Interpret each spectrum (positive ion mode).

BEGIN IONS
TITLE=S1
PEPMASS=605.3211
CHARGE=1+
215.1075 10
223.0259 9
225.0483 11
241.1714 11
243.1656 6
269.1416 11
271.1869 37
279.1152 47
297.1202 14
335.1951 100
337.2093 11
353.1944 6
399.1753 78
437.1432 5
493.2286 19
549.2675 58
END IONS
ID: The ion is C33H51O6P2+. This scan alone may not settle the call. Eluted at 3135 s.

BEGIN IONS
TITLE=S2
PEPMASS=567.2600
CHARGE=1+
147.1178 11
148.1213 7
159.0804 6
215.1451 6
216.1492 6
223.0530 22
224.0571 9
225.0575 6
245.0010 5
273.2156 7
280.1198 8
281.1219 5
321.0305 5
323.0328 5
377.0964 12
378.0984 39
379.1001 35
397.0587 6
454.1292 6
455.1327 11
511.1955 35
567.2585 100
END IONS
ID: Neutral losses: C4H8 to 511.1955. By mass alone: 147.1178 C11H15+. Formula: undetermined. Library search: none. Eluted at 3167 s.

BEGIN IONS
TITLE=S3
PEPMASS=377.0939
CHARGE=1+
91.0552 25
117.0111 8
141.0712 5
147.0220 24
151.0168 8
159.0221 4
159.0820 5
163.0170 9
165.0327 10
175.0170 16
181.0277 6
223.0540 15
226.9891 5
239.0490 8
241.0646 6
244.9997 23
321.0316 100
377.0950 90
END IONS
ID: Reads as metal adduct ion. Eluted at 3174 s.

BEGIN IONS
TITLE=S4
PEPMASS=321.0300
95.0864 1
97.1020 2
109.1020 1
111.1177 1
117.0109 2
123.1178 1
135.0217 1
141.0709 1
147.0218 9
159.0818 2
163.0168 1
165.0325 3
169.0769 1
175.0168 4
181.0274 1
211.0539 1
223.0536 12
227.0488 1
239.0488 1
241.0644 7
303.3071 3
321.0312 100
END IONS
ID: Reads as metal adduct ion. Eluted at 3177 s.

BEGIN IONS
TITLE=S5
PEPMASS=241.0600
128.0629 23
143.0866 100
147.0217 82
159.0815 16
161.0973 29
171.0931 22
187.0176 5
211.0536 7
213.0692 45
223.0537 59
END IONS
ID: Formula: undetermined. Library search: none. Eluted at 3179 s.

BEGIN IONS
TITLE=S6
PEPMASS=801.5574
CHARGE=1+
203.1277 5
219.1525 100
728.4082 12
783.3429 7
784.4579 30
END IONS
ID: Best ion formula, uncertain: C48H73N4O6+. Another ion of the same compound would help confirm this. Some main peaks are unassigned, so the spectrum may be mixed. Eluted at 3200 s.

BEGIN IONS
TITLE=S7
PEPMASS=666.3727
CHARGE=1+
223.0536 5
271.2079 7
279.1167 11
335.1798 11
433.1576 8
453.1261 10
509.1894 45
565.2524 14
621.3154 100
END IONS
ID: Neutral losses: C2H7N to 621.3154. Formula candidates: C29H57NNaO14+, score 0.23. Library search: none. Eluted at 3201 s.

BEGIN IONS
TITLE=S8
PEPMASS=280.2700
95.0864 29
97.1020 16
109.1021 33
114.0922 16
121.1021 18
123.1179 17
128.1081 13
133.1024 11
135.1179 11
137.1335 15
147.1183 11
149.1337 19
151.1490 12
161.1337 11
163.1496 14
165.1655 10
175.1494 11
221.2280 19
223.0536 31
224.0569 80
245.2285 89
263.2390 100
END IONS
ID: Formula: undetermined. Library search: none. Eluted at 3252 s.

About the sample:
Species: Mus musculus
Instrument: LTQ Orbitrap Velos
Preparation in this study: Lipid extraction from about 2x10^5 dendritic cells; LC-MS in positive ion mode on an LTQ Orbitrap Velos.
Material: dendritic cells
Treatment: untreated
Method: lipidomics, positive mode, LTQ Orbitrap Velos
Time: 0 h
Title: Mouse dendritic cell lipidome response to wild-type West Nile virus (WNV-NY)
